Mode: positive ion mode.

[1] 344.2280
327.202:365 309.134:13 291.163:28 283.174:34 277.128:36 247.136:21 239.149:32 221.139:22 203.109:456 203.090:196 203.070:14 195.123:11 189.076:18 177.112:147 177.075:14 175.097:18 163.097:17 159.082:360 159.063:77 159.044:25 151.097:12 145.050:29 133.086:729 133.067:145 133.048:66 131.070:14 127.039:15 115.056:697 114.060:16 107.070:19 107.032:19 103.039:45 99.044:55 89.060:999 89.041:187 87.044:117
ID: [M+NH4]+ of C14H30O8, probably heptaethylene glycol, OCCOCCOCCOCCOCCOCCOCCO. Likely class: Organooxygen compounds. (p = 0.83). Retention 0.7 min.
Peak assignments: m/z 327.202 C14H31O8+ loss of NH3; m/z 177.112 C8H17O4+ (*CCOCCOCCOCCO); m/z 133.086 C6H13O3+ (*CCOCCOCCO); m/z 103.039 C4H7O3+; m/z 99.044 C5H7O2+; m/z 89.060 C4H9O2+ (*CCOCCO); m/z 87.044 C4H7O2+
Structure candidates for C14H30O8 [M+NH4]+, most likely first: heptaethylene glycol, OCCOCCOCCOCCOCCOCCOCCO, p=0.83; not listed, p=0.17

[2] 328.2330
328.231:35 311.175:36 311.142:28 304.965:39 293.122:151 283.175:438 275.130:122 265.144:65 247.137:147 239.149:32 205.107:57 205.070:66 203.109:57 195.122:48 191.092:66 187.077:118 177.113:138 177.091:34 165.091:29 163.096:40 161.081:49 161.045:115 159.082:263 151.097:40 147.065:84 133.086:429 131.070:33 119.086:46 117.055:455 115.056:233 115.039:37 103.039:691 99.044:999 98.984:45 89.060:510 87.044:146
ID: Tentative composition C14H34NO7+. This spectrum alone may not be enough to confirm it. (p = 0.73). Retention 0.8 min.
Peak assignments: m/z 328.231 C14H34NO7+ precursor; m/z 283.175 C12H27O7+ loss of C2H7N; m/z 195.122 C8H19O5+; m/z 177.113 C8H17O4+; m/z 161.081 C7H13O4+; m/z 161.045 C6H9O5+; m/z 151.097 C6H15O4+; m/z 147.065 C6H11O4+; m/z 133.086 C6H13O3+; m/z 119.086 C9H11+; m/z 117.055 C5H9O3+; m/z 103.039 C4H7O3+; m/z 99.044 C5H7O2+; m/z 89.060 C4H9O2+; m/z 87.044 C4H7O2+
Structure candidates for C14H30O7 [M+NH4]+, most likely first: OCCCOCCOCCOCCOCCOCCCO, p=0.05; COCCOCCOCCOCCOCCOCCOC, p=0.05; not listed, p=0.90

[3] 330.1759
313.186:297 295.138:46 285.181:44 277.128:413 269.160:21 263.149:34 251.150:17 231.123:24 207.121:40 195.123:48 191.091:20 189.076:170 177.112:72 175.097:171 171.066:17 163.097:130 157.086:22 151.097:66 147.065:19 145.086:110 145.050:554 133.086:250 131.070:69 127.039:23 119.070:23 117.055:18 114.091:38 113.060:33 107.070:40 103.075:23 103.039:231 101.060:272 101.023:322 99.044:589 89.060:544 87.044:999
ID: Likely formula C12H24O9 ([M+NH4]+, ion C12H28NO9+). (p = 0.86). Retention 2.6 min.
Peak assignments: m/z 295.138 C12H23O8+ loss of H2O + NH3; m/z 277.128 C12H21O7+ loss of 2 H2O + NH3; m/z 195.123 C8H19O5+; m/z 177.112 C8H17O4+; m/z 175.097 C8H15O4+; m/z 163.097 C7H15O4+; m/z 151.097 C6H15O4+; m/z 145.086 C7H13O3+; m/z 145.050 C6H9O4+; m/z 133.086 C6H13O3+; m/z 131.070 C6H11O3+; m/z 103.039 C4H7O3+; m/z 101.060 C5H9O2+; m/z 101.023 C4H5O3+; m/z 99.044 C5H7O2+; m/z 89.060 C4H9O2+; m/z 87.044 C4H7O2+

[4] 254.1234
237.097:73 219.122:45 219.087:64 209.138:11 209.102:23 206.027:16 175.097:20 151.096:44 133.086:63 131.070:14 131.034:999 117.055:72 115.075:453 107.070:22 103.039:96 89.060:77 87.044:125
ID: Tentative composition C9H20NO7+. (p = 0.80). Retention 2.8 min.
Peak assignments: m/z 237.097 C9H17O7+ loss of NH3; m/z 219.087 C9H15O6+ loss of H2O + NH3; m/z 151.096 C6H15O4+; m/z 133.086 C6H13O3+; m/z 131.034 C5H7O4+; m/z 117.055 C5H9O3+; m/z 115.075 C6H11O2+; m/z 103.039 C4H7O3+; m/z 89.060 C4H9O2+; m/z 87.044 C4H7O2+
Structure candidates for C9H16O7 [M+NH4]+, most likely first: 3-[2-[2-(2-hydroxyethoxy)ethoxy]ethoxy]-3-oxopropanoic acid, O=C(O)CC(=O)OCCOCCOCCO, p=0.30; not listed, p=0.70

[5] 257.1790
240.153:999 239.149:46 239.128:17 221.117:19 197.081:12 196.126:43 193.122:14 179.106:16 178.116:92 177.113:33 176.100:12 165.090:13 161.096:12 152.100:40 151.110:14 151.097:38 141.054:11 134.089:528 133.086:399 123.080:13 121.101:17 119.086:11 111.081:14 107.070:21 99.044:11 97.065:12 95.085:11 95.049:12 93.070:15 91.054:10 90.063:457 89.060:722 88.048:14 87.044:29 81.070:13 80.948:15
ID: Ion formula C10H26NO6+; adduct and structure open. What was isolated is the M+1 isotope of that ion. Retention 1.9 min.

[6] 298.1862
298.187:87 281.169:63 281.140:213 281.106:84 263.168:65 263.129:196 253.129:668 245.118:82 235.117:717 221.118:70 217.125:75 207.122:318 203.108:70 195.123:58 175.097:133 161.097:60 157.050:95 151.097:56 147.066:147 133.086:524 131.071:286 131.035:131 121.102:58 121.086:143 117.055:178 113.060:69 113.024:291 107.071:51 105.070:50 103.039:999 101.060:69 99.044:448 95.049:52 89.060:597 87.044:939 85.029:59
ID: Tentative composition C12H28NO7+. (p = 0.59). Retention 2.1 min.
Peak assignments: m/z 298.187 C12H28NO7+ precursor; m/z 253.129 C10H21O7+ loss of C2H7N; m/z 235.117 C10H19O6+ loss of C2H9NO; m/z 207.122 C9H19O5+ loss of C3H9NO2; m/z 195.123 C8H19O5+; m/z 161.097 C11H13O+; m/z 157.050 C7H9O4+; m/z 151.097 C6H15O4+; m/z 147.066 C6H11O4+; m/z 133.086 C6H13O3+; m/z 131.071 C6H11O3+; m/z 131.035 C5H7O4+; m/z 121.102 C9H13+; m/z 121.086 C5H13O3+; m/z 117.055 C5H9O3+; m/z 113.060 C6H9O2+; m/z 113.024 C5H5O3+; m/z 107.071 C4H11O3+; m/z 105.070 C8H9+; m/z 103.039 C4H7O3+; m/z 101.060 C5H9O2+; m/z 99.044 C5H7O2+; m/z 95.049 C6H7O+; m/z 89.060 C4H9O2+; m/z 87.044 C4H7O2+; m/z 85.029 C4H5O2+

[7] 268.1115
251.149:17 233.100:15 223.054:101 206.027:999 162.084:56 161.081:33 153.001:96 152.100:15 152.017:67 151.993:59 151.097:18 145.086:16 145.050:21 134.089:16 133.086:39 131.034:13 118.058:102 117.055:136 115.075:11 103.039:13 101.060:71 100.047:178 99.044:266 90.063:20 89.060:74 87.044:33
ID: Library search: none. No formula scored well. Losses from the precursor: C2H7N to 223.054. Low-mass fragments fit 101.060 C5H9O2+, 99.044 C5H7O2+, 89.060 C4H9O2+. Retention 2.8 min.

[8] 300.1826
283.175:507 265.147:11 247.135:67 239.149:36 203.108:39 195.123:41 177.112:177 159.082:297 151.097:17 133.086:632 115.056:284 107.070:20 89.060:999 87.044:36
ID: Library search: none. No formula scored well. Low-mass fragments fit 89.060 C4H9O2+. Possible markers: 89.060 (polyethylene glycol unit). Retention 0.7 min.

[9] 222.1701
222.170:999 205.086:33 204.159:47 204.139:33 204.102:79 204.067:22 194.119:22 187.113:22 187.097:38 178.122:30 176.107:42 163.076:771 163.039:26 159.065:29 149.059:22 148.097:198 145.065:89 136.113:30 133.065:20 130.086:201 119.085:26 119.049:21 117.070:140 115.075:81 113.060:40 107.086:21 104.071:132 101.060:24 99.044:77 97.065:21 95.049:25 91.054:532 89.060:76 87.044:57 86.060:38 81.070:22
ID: Likely formula C10H23NO4 ([M+H]+, ion C10H24NO4+). Retention 2.3 min.

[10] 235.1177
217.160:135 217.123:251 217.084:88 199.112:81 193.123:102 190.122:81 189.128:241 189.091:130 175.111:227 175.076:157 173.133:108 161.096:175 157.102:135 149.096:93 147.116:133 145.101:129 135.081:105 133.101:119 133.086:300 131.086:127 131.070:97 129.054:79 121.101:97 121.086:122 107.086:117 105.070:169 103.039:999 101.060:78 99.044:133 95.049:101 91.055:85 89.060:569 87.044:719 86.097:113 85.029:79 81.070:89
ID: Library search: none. No formula scored well. Losses from the precursor: C6H10O4 to 89.060. Low-mass fragments fit 173.133 C13H17+, 133.086 C6H13O3+, 131.070 C6H11O3+, 129.054 C6H9O3+, 121.086 C5H13O3+, 103.039 C4H7O3+, 101.060 C5H9O2+, 99.044 C5H7O2+, 89.060 C4H9O2+, 87.044 C4H7O2+, 86.097 C5H12N+, 85.029 C4H5O2+, 81.070 C6H9+. Possible markers: 133.086 (polyethylene glycol unit), 89.060 (polyethylene glycol unit). Retention 1.8 min.

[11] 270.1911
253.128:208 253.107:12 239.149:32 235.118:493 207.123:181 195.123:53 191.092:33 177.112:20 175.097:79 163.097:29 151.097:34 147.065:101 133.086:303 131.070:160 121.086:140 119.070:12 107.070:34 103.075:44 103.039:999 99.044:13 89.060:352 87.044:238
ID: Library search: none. No formula scored well. Low-mass fragments fit 121.086 C5H13O3+. Retention 2.1 min.

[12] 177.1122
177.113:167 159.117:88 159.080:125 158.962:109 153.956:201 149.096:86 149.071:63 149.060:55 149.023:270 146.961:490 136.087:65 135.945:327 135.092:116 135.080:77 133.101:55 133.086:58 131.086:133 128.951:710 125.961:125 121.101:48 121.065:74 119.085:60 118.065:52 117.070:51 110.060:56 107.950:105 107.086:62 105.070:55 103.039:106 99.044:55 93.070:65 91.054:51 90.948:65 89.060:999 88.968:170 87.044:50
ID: Ion formula C8H17O4+; adduct and structure open. Some main peaks are unassigned, so the spectrum may be mixed. Retention 1.5 min.

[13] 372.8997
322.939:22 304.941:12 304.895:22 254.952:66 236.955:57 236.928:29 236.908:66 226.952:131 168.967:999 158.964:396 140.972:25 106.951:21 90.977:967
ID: Likely inorganic or metal-containing ion. (p = 0.80). Retention 0.6 min.

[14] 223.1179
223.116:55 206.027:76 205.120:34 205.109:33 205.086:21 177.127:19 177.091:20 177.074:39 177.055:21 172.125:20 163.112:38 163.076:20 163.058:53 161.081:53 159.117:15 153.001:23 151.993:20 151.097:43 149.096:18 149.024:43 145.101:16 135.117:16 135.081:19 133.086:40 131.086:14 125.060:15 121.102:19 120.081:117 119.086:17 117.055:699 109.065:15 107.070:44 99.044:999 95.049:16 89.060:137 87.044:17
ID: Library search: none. Ranked ion formulas (unconfirmed): C9H19O6+ (score 0.92, explains 55%). If right, neutral C9H18O6, [M+H]+. Under C9H19O6+: main product ions: 161.081 C7H13O4+, 151.097 C6H15O4+, 133.086 C6H13O3+, 117.055 C5H9O3+, 107.070 C4H11O3+, 99.044 C5H7O2+, 89.060 C4H9O2+. Retention 1.9 min.

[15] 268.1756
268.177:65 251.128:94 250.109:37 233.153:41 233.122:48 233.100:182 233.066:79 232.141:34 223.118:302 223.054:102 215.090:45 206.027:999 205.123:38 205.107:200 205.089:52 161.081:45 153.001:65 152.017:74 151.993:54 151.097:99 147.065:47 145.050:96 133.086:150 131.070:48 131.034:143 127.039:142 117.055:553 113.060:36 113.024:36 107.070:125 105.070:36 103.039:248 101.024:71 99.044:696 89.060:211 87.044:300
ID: Likely formula C11H22O6 ([M+NH4]+, ion C11H26NO6+). (p = 0.81). Retention 2.2 min.
Peak assignments: m/z 268.177 C11H26NO6+ precursor; m/z 223.118 C9H19O6+ loss of C2H7N; m/z 205.107 C9H17O5+ loss of C2H9NO; m/z 151.097 C6H15O4+; m/z 147.065 C6H11O4+; m/z 145.050 C6H9O4+; m/z 133.086 C6H13O3+; m/z 131.070 C6H11O3+; m/z 131.034 C5H7O4+; m/z 127.039 C6H7O3+; m/z 117.055 C5H9O3+; m/z 107.070 C4H11O3+; m/z 103.039 C4H7O3+; m/z 101.024 C4H5O3+; m/z 99.044 C5H7O2+; m/z 89.060 C4H9O2+; m/z 87.044 C4H7O2+

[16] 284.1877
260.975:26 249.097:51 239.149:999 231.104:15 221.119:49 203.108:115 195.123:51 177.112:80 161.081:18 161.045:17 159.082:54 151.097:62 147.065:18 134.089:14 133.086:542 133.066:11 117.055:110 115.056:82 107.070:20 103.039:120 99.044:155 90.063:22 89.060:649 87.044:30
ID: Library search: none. No formula scored well. Low-mass fragments fit 151.097 C6H15O4+, 133.086 C6H13O3+, 117.055 C5H9O3+, 99.044 C5H7O2+, 89.060 C4H9O2+. Possible markers: 133.086 (polyethylene glycol unit), 89.060 (polyethylene glycol unit). Retention 0.7 min.

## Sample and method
Source given for the study: environmental samples
MS platform: Q Exactive
Preparation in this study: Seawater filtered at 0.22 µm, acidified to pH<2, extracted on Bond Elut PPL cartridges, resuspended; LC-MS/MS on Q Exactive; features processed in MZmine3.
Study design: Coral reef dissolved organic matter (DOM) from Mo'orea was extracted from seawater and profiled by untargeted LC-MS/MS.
Setting: coral reef, Mo'orea
Method: Q Exactive LC-MS/MS, PPL extract
Material: seawater DOM (PPL extract)
Project: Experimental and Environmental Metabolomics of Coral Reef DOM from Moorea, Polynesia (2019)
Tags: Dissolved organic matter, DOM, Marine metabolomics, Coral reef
